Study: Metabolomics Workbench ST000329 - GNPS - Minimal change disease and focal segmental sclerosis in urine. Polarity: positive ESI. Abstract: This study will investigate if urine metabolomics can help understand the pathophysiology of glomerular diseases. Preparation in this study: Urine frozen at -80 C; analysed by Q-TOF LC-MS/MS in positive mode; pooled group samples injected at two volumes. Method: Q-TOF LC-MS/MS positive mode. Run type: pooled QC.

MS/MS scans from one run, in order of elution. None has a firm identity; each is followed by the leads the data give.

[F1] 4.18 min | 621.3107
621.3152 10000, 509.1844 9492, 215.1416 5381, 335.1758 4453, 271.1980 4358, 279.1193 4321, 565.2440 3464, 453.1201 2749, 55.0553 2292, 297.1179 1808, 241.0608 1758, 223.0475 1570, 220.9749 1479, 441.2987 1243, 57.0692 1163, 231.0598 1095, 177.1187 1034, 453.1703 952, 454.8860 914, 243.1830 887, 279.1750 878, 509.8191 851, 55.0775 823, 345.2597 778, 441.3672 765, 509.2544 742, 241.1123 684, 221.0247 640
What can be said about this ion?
Mass differences fit C4H8 to 565.2440. Low-mass fragments fit 57.0692 C4H9+, 55.0553 C4H7+.

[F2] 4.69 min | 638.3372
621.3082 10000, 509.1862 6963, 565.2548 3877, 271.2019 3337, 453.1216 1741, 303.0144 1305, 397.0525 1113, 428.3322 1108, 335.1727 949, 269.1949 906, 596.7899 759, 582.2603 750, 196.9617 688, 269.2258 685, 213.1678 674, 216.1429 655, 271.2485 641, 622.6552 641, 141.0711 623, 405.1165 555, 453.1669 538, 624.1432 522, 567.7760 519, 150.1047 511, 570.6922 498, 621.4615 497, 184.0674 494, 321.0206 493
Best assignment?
Mass differences fit NH3 to 621.3082.

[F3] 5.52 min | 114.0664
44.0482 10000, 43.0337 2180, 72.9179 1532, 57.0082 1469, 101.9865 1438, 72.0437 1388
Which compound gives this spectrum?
[M+H]+ of C4H7N3O; best candidate, uncertain: Creatinine, Cn1cc(O)nc1N. Confidence 0.57.
Peaks:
44.0482: C2H6N+
72.0437: C3H6NO+
Ranked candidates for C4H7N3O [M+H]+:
Creatinine, Cn1cc(O)nc1N 0.57
something else 0.43

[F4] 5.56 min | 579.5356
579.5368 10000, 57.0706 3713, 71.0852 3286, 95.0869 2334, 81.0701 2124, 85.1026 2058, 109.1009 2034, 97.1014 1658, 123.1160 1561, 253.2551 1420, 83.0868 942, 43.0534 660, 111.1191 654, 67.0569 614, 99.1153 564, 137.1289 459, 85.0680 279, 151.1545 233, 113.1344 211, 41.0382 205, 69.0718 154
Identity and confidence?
C37H71O4+; most likely C37H72O5 as [M+H-H2O]+. No structure assigned. Confidence 0.84.
Peaks:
41.0382: C3H5+
43.0534: C3H7+
57.0706: C4H9+
71.0852: C5H11+
81.0701: C6H9+
97.1014: C7H13+
99.1153: C7H15+
109.1009: C8H13+
123.1160: C9H15+
579.5368: C37H71O4+ (precursor)

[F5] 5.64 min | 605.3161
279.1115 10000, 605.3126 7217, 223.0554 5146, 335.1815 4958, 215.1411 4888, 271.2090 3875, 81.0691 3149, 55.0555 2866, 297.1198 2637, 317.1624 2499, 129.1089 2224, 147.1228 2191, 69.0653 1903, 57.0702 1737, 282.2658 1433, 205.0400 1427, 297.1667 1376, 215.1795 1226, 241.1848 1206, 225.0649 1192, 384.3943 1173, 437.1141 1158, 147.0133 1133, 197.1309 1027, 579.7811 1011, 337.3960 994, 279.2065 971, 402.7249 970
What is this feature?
[M+H]+ of C33H50O6P2; best candidate, uncertain: Bis (2,4-di-tert-butylphenyl) pentaerythritol diphosphite, CC(C)(C)c1ccc(OP2OCC3(CO2)COP(Oc2ccc(C(C)(C)C)cc2C(C)(C)C)OC3)c(C(C)(C)C)c1.

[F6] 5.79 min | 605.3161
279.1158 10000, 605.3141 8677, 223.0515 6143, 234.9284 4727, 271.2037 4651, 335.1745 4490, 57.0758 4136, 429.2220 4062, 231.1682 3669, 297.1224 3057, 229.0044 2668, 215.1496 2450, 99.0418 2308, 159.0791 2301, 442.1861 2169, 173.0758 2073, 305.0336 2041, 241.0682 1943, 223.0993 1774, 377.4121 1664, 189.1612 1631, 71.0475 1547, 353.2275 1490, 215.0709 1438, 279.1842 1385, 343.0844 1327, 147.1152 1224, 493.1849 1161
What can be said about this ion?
[M+H]+ of C33H50O6P2; best candidate, uncertain: Bis (2,4-di-tert-butylphenyl) pentaerythritol diphosphite, CC(C)(C)c1ccc(OP2OCC3(CO2)COP(Oc2ccc(C(C)(C)C)cc2C(C)(C)C)OC3)c(C(C)(C)C)c1. Class: Benzene and substituted derivatives. Confidence 0.53.
Peaks:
71.0475: C4H7O+
147.1152: C11H15+
159.0791: C11H11O+
215.0709: C13H11O3+
271.2037: C19H27O+
279.1158: C22H15+
343.0844: C15H21O5P2+
493.1849: C25H35O6P2+
605.3141: C33H51O6P2+ (precursor)
Ranked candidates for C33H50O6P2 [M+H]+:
Bis (2,4-di-tert-butylphenyl) pentaerythritol diphosphite, CC(C)(C)c1ccc(OP2OCC3(CO2)COP(Oc2ccc(C(C)(C)C)cc2C(C)(C)C)OC3)c(C(C)(C)C)c1 0.53
CC(C)(C)c1ccc(C(C)(C)C)c(OP2OCC3(CO2)COP(Oc2cc(C(C)(C)C)ccc2C(C)(C)C)OC3)c1 0.04
something else 0.43

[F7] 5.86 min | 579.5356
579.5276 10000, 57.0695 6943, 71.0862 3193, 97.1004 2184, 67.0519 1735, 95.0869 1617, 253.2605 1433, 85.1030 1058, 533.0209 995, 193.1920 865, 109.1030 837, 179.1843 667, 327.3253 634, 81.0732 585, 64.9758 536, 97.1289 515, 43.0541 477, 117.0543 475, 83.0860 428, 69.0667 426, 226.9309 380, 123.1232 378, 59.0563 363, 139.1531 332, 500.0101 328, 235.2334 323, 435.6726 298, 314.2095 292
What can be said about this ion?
Ion formula probably C37H71O4+. Confidence 0.61.
Peaks:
43.0541: C3H7+
57.0695: C4H9+
71.0862: C5H11+
83.0860: C6H11+
97.1004: C7H13+
117.0543: C5H9O3+
327.3253: C21H43O2+
579.5276: C37H71O4+ (precursor)

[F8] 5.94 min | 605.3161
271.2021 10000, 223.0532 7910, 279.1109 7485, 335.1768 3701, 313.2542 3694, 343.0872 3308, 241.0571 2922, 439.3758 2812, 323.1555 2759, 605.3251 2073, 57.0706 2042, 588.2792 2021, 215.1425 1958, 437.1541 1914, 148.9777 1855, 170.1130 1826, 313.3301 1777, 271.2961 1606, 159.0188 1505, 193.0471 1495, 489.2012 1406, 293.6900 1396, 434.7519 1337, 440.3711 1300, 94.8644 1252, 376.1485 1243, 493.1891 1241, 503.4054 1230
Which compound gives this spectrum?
Ion formula probably C33H51O6P2+.

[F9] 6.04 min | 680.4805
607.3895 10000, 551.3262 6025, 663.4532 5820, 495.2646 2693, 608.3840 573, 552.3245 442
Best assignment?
Likely Tris(2,4-di-tert-butylphenyl)phosphate, CC(C)(C)c1ccc(OP(=O)(Oc2ccc(C(C)(C)C)cc2C(C)(C)C)Oc2ccc(C(C)(C)C)cc2C(C)(C)C)c(C(C)(C)C)c1 (C42H63O4P, [M+NH4]+). Class: Organic phosphoric acids and derivatives. Confidence 0.78.
Peaks:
495.2646: C30H40O4P+
551.3262: C34H48O4P+
552.3245: C33H47NO4P+
607.3895: C38H56O4P+
608.3840: C37H55NO4P+
663.4532: C42H64O4P+
Ranked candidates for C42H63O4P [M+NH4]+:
Tris(2,4-di-tert-butylphenyl)phosphate, CC(C)(C)c1ccc(OP(=O)(Oc2ccc(C(C)(C)C)cc2C(C)(C)C)Oc2ccc(C(C)(C)C)cc2C(C)(C)C)c(C(C)(C)C)c1 0.78
something else 0.22

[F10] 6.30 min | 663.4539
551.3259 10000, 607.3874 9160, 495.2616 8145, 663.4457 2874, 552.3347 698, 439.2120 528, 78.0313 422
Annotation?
Likely Tris(2,4-di-tert-butylphenyl)phosphate, CC(C)(C)c1ccc(OP(=O)(Oc2ccc(C(C)(C)C)cc2C(C)(C)C)Oc2ccc(C(C)(C)C)cc2C(C)(C)C)c(C(C)(C)C)c1 (C42H63O4P, [M+H]+). Confidence 0.75.
Peaks:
495.2616: C30H40O4P+
551.3259: C34H48O4P+
607.3874: C38H56O4P+
663.4457: C42H64O4P+ (precursor)
Ranked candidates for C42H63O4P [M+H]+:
Tris(2,4-di-tert-butylphenyl)phosphate, CC(C)(C)c1ccc(OP(=O)(Oc2ccc(C(C)(C)C)cc2C(C)(C)C)Oc2ccc(C(C)(C)C)cc2C(C)(C)C)c(C(C)(C)C)c1 0.75
something else 0.25

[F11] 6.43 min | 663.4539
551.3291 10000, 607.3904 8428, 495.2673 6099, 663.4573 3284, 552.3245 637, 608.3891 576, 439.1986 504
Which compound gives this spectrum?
Likely Tris(2,4-di-tert-butylphenyl)phosphate, CC(C)(C)c1ccc(OP(=O)(Oc2ccc(C(C)(C)C)cc2C(C)(C)C)Oc2ccc(C(C)(C)C)cc2C(C)(C)C)c(C(C)(C)C)c1 (C42H63O4P, [M+H]+). Confidence 0.75.
Peaks:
439.1986: C26H32O4P+
495.2673: C30H40O4P+
551.3291: C34H48O4P+
607.3904: C38H56O4P+
663.4573: C42H64O4P+ (precursor)
Ranked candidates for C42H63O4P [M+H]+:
Tris(2,4-di-tert-butylphenyl)phosphate, CC(C)(C)c1ccc(OP(=O)(Oc2ccc(C(C)(C)C)cc2C(C)(C)C)Oc2ccc(C(C)(C)C)cc2C(C)(C)C)c(C(C)(C)C)c1 0.75
something else 0.25

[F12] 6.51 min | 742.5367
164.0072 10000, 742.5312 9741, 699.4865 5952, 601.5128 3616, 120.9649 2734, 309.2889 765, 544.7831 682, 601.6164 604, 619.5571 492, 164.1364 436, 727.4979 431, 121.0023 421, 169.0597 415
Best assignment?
C39H78NNaO8P+; most likely C39H78NO8P as [M+Na]+. No structure assigned. Confidence 0.82.
Peaks:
121.0023: CH7NaO3P+
164.0072: C2H8NNaO4P+
601.5128: C37H70NaO4+
699.4865: C37H73NaO8P+
742.5312: C39H78NNaO8P+ (precursor)

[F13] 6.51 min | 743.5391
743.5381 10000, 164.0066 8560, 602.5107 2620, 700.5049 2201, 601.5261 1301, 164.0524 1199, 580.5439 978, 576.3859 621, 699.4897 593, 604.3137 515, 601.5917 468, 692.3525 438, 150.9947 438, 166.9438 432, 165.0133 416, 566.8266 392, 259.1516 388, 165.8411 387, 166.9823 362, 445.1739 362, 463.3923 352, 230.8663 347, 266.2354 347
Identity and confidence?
Tentatively the lipid PE 34:0 (C39H78NO8P, [M+Na]+). What was isolated is the M+1 isotope of that ion. Confidence 0.66.

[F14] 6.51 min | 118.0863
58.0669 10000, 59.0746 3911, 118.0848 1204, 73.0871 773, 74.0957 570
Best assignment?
The ion is C5H12NO2+. Some main peaks are unassigned, so the spectrum may be mixed.

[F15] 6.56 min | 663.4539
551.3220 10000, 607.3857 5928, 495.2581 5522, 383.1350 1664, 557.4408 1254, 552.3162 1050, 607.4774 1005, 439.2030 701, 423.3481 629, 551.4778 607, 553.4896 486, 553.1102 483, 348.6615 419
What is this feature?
Tentatively Tris(2,4-di-tert-butylphenyl)phosphate, CC(C)(C)c1ccc(OP(=O)(Oc2ccc(C(C)(C)C)cc2C(C)(C)C)Oc2ccc(C(C)(C)C)cc2C(C)(C)C)c(C(C)(C)C)c1 or a related isomer (C42H63O4P, [M+H]+). This scan alone may not settle the call. Confidence 0.53.
Peaks:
439.2030: C26H32O4P+
551.3220: C34H48O4P+
607.3857: C38H56O4P+
Ranked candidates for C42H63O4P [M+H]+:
Tris(2,4-di-tert-butylphenyl)phosphate, CC(C)(C)c1ccc(OP(=O)(Oc2ccc(C(C)(C)C)cc2C(C)(C)C)Oc2ccc(C(C)(C)C)cc2C(C)(C)C)c(C(C)(C)C)c1 0.33
CC(C)(C)c1cc(OP(=O)(Oc2ccc(C(C)(C)C)cc2C(C)(C)C)Oc2ccc(C(C)(C)C)cc2C(C)(C)C)cc(C(C)(C)C)c1 0.03
something else 0.64
